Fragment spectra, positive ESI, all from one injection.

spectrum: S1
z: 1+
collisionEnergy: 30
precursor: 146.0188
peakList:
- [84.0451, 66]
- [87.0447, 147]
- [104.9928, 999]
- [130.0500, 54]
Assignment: Probably not a sample metabolite as such: salt cluster ion, C4H6NO2Na2+. Estimated probability 0.97. Retention time: 1.0 min.

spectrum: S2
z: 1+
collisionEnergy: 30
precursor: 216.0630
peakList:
- [60.0817, 129, "C3H10N+"]
- [62.0609, 42, "C2H8NO+"]
- [70.0659, 36]
- [72.0816, 36]
- [85.0291, 999, "C4H5O2+"]
- [130.0501, 31]
- [159.0652, 209]
- [177.0248, 60]
- [214.0062, 150]
Assignment: Tentatively glycerol-3-phosphoethanolamine, NCCOP(=O)(O)OCC(O)CO (C5H14NO6P, [M+H]+). This spectrum alone may not be enough to confirm it. Estimated probability 0.60. Retention time: 1.0 min.
Ranked candidates for C5H14NO6P [M+H]+: glycerol-3-phosphoethanolamine, NCCOP(=O)(O)OCC(O)CO (60%); other (40%)

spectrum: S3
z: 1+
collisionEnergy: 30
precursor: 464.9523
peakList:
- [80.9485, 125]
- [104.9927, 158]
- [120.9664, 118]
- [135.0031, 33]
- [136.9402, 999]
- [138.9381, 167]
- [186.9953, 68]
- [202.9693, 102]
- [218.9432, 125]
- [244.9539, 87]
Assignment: Reads as inorganic or metal-containing ion. Estimated probability 0.80. Retention time: 1.1 min.

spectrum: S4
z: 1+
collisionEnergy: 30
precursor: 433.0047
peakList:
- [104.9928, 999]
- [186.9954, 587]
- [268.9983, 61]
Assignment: Probably not a sample metabolite as such: salt cluster ion, C10H15O10Na6+. Estimated probability 0.87. Retention time: 1.0 min.

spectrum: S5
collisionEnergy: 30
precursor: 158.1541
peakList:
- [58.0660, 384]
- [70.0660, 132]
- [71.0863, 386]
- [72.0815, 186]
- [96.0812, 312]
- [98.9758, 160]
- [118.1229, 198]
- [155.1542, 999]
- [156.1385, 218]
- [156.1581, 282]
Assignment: Ion C9H20NO+, likely [M+H]+ of C9H19NO; structure open. The spectrum may be mixed. Retention time: 0.7 min.

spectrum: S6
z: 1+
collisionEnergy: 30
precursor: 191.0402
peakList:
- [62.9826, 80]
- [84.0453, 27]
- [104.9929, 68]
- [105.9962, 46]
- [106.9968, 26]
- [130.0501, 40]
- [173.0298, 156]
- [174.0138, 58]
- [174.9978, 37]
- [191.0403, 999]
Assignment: Precursor loses NH3 to 174.0138, H2O to 173.0298. No formula scored well. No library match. Retention time: 1.0 min.

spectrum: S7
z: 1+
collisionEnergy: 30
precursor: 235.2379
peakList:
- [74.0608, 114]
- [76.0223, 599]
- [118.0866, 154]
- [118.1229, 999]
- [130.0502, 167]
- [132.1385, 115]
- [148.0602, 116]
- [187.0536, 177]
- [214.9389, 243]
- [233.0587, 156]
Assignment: Possibly a dimer of the ion at 118.1229. Fragments with one fitting formula: 132.1385 C7H18NO+, 118.1229 C6H16NO+. No formula scored well. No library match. Retention time: 0.9 min.

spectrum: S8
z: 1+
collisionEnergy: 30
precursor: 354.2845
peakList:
- [59.0500, 150, "C3H7O+"]
- [84.0451, 91]
- [87.0448, 73, "C4H7O2+"]
- [97.0289, 104, "C5H5O2+"]
- [103.0758, 999, "C5H11O2+"]
- [130.0502, 190]
- [131.0453, 190]
- [160.0421, 85]
- [174.0585, 85]
- [177.0327, 104]
Assignment: Ion C17H40NO6+, likely [M+NH4]+ of C17H36O6; structure open. Likely class: Organooxygen compounds. A better scan would help confirm this. Estimated probability 0.88. Retention time: 0.9 min.
Ranked candidates for C17H36O6 [M+NH4]+: CCCCOCCOCCOCOCCOCCOCCCC (38%); other (62%)

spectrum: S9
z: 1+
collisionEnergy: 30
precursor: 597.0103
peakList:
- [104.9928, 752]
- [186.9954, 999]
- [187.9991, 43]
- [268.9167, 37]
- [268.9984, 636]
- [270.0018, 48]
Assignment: Probably not a sample metabolite as such: salt cluster ion, C14H21O14Na8+. Estimated probability 0.92. Retention time: 1.0 min.

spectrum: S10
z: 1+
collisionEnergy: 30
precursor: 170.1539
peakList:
- [72.0452, 160, "C3H6NO+ (loss of C7H14)"]
- [83.0862, 192, "C6H11+ (loss of C4H9NO)"]
- [86.0971, 196, "C5H12N+ (loss of C5H8O)"]
- [89.0716, 260]
- [110.0966, 145, "C7H12N+ (loss of C3H8O)"]
- [111.0920, 621]
- [123.1171, 500, "C9H15+ (loss of CH5NO)"]
- [130.0504, 136]
- [141.1273, 633, "C9H17O+ (loss of CH3N)"]
- [170.1539, 999, "precursor"]
Assignment: Ion C10H20NO+, likely [M+H]+ of C10H19NO; structure open. Estimated probability 0.80. Retention time: 0.8 min.

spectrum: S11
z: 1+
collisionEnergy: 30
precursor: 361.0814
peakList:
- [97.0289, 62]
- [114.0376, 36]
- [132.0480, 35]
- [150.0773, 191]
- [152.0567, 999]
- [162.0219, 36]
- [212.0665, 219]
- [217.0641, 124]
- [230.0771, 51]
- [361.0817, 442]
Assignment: Fragments with one fitting formula: 97.0289 C5H5O2+. No formula scored well. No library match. Retention time: 0.9 min.

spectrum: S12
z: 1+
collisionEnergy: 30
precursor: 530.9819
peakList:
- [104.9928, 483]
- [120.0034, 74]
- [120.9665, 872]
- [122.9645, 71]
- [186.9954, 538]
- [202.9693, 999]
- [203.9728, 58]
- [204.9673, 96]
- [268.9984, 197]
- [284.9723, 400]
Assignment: Reads as inorganic or metal-containing ion. Estimated probability 0.80. Retention time: 1.0 min.

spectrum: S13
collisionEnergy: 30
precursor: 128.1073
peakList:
- [56.0504, 204, "C3H6N+ (loss of C4H8O)"]
- [58.0660, 999, "C3H8N+ (loss of C4H6O)"]
- [70.0659, 282, "C4H8N+ (loss of C3H6O)"]
- [72.0816, 44, "C4H10N+ (loss of C3H4O)"]
- [86.0970, 45, "C5H12N+ (loss of C2H2O)"]
- [88.0763, 47, "C4H10NO+ (loss of C3H4)"]
- [88.1127, 503]
- [99.0809, 87, "C6H11O+ (loss of CH3N)"]
- [110.0968, 53, "C7H12N+ (loss of H2O)"]
- [128.1072, 87, "precursor"]
Assignment: Ion C7H14NO+, likely [M+H]+ of C7H13NO; structure open. Estimated probability 0.86. The spectrum may be mixed. Retention time: 0.7 min.

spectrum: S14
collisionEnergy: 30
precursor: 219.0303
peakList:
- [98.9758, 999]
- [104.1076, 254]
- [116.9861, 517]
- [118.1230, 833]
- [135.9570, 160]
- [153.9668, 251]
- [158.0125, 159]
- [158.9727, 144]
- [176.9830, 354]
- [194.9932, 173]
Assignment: Precursor loses C3H6 to 176.9830. No formula scored well. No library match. The spectrum may be mixed. Retention time: 0.7 min.

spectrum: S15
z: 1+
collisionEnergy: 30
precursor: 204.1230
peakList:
- [60.0817, 198, "C3H10N+"]
- [85.0290, 999, "C4H5O2+"]
- [86.0324, 54]
- [86.0970, 96, "C5H12N+"]
- [142.9480, 45]
- [144.1021, 35]
- [145.0495, 200, "C6H9O4+ (loss of C3H9N)"]
- [146.9817, 473]
- [164.9300, 562]
- [204.1230, 515, "precursor"]
Assignment: Tentatively Acetylcarnitine, CC(=O)OC(CC(=O)O)C[N+](C)(C)C (C9H18NO4, [M]+). A better scan would help confirm this. Estimated probability 0.57. Retention time: 1.0 min.
Ranked candidates for C9H18NO4 [M]+: Acetylcarnitine, CC(=O)OC(CC(=O)O)C[N+](C)(C)C (57%); other (43%)

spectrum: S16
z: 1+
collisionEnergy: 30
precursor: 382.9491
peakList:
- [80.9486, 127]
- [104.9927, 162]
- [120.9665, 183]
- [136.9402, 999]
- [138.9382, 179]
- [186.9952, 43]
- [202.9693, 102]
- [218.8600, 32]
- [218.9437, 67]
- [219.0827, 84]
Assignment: Reads as inorganic or metal-containing ion. Estimated probability 0.80. Retention time: 1.1 min.

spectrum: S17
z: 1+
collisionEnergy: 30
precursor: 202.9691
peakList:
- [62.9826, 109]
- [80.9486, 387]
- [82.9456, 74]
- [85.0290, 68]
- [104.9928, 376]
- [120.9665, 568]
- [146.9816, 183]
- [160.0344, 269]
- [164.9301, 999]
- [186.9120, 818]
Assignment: Reads as inorganic or metal-containing ion. Estimated probability 0.80. Retention time: 1.0 min.

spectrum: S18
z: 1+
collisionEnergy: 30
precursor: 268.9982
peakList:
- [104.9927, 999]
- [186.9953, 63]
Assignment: Probably not a sample metabolite as such: salt cluster ion, C6H9O6Na4+. Estimated probability 0.97. Retention time: 1.0 min.

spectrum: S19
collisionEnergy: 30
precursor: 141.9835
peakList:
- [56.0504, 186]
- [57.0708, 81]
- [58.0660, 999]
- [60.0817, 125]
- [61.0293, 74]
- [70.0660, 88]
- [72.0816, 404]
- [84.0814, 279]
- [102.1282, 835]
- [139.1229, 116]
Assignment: No formula scored well. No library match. The spectrum may be mixed. Retention time: 0.7 min.

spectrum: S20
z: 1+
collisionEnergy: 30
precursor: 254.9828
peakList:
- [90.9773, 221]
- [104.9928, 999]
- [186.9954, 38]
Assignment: Probably not a sample metabolite as such: salt cluster ion, C5H7O6Na4+. Estimated probability 0.97. Retention time: 1.0 min.

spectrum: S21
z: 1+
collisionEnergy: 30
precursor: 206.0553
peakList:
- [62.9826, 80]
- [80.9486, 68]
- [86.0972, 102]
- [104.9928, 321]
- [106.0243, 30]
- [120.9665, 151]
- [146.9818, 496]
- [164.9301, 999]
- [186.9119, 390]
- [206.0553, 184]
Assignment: Best ion formula, uncertain: C5H14NNaO4P+. Much of the strong signal is not assigned to this ion. Retention time: 1.1 min.

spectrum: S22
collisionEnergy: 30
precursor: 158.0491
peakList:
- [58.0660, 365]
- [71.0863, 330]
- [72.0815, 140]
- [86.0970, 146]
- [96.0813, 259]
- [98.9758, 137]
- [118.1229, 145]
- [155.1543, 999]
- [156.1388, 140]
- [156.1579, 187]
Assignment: No formula scored well. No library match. The spectrum may be mixed. Retention time: 0.8 min.

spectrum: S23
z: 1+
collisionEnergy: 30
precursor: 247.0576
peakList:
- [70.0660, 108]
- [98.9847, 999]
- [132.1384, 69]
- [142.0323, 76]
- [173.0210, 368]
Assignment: No formula scored well. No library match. Retention time: 0.9 min.

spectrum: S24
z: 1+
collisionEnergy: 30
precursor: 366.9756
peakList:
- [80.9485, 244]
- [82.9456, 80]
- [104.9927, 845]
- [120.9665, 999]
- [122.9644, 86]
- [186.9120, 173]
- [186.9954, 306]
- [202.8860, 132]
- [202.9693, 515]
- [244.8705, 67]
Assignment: Probably not a sample metabolite as such: salt cluster ion, C6H12O10PNa4+. Estimated probability 0.93. Retention time: 1.0 min.

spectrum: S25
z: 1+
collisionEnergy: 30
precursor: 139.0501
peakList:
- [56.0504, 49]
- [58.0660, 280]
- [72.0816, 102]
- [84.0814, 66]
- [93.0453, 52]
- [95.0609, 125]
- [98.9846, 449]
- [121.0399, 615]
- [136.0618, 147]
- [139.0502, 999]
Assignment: Tentatively Urocanic acid, O=C(O)C=Cc1cnc[nH]1 or a related isomer (C6H6N2O2, [M+H]+). Retention time: 0.9 min.

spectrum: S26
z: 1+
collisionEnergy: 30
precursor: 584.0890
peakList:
- [97.0289, 999, "C5H5O2+"]
- [98.0322, 56]
- [227.0659, 41]
Assignment: Tentatively Uridine diphosphate glucose, O=c1nc(O)ccn1C1OC(COP(=O)(O)OP(=O)(O)OC2OC(CO)C(O)C(O)C2O)C(O)C1O or a related isomer (C15H24N2O17P2, [M+NH4]+). Estimated probability 0.59. Retention time: 0.8 min.
Ranked candidates for C15H24N2O17P2 [M+NH4]+: Uridine diphosphate glucose, O=c1nc(O)ccn1C1OC(COP(=O)(O)OP(=O)(O)OC2OC(CO)C(O)C(O)C2O)C(O)C1O (59%); other (41%)

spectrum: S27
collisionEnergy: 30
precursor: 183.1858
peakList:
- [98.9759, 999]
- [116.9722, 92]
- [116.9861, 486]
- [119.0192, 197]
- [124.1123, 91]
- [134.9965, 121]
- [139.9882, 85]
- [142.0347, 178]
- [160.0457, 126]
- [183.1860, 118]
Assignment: Best ion formula, uncertain: C11H23N2+. This spectrum alone may not be enough to confirm it. Much of the strong signal is not assigned to this ion. The spectrum may be mixed. Retention time: 0.7 min.

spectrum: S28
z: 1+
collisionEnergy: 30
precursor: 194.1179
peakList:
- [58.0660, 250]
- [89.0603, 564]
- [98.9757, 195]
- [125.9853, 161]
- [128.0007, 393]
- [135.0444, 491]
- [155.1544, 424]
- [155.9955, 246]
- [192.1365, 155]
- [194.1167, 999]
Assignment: Precursor loses C3H9N to 135.0444. Fragments with one fitting formula: 89.0603 C4H9O2+, 58.0660 C3H8N+. Commonly read as 89.0603 (polyethylene glycol unit), though other structures fit. No formula scored well. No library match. Retention time: 0.8 min.

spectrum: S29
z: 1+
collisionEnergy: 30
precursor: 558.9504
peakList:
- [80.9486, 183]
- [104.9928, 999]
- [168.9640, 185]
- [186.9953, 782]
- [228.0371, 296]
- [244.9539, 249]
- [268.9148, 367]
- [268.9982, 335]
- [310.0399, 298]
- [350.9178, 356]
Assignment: Reads as inorganic or metal-containing ion. Estimated probability 0.80. Retention time: 1.1 min.

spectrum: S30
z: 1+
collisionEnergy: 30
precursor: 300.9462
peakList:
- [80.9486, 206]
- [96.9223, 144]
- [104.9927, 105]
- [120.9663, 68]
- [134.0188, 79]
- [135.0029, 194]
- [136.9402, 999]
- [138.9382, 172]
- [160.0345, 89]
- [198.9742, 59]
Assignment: Reads as inorganic or metal-containing ion. Estimated probability 0.80. Retention time: 1.0 min.

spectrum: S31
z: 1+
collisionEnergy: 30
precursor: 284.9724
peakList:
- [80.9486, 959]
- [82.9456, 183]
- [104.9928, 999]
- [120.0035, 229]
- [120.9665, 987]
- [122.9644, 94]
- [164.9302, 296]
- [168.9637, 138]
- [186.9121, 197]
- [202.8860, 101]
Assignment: Reads as inorganic or metal-containing ion. Estimated probability 0.80. Retention time: 1.0 min.

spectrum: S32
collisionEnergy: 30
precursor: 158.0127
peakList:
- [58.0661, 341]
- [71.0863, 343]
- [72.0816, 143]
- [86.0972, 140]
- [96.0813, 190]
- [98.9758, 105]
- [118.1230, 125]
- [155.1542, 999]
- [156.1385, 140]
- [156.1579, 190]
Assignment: No formula scored well. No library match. The spectrum may be mixed. Retention time: 0.8 min.

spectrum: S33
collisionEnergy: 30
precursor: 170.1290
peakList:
- [72.0452, 266, "C3H6NO+ (loss of C5H10N2)"]
- [83.0862, 320, "C6H11+ (loss of C2H5N3O)"]
- [86.0971, 265, "C5H12N+ (loss of C3H4N2O)"]
- [89.0715, 370, "C3H9N2O+ (loss of C5H7N)"]
- [100.1123, 144, "C6H14N+ (loss of C2H2N2O)"]
- [110.0968, 184, "C7H12N+ (loss of CH4N2O)"]
- [111.0921, 827, "C6H11N2+ (loss of C2H5NO)"]
- [112.1123, 186, "C7H14N+ (loss of CH2N2O)"]
- [123.1170, 822]
- [141.1273, 999]
Assignment: Best ion formula, uncertain: C8H16N3O+. Estimated probability 0.59. The spectrum may be mixed. Retention time: 0.8 min.

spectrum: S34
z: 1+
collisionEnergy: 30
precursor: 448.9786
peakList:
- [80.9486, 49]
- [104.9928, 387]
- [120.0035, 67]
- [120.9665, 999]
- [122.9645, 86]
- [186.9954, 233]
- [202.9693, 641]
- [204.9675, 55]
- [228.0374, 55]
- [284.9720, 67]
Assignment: Reads as inorganic or metal-containing ion. Estimated probability 0.80. Retention time: 1.0 min.

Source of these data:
Sample origin: Homo sapiens
Acquired on: Thermo Q Exactive Orbitrap
Run details: genotype: IFITM3 overexpression; material: cultured cells; strain: THP1; chromatography: Reversed phase; ACQUITY UPLC HSS T3 (150 x 2.1mm,1.8um); group: THP1 Oe-IFITM3
Project: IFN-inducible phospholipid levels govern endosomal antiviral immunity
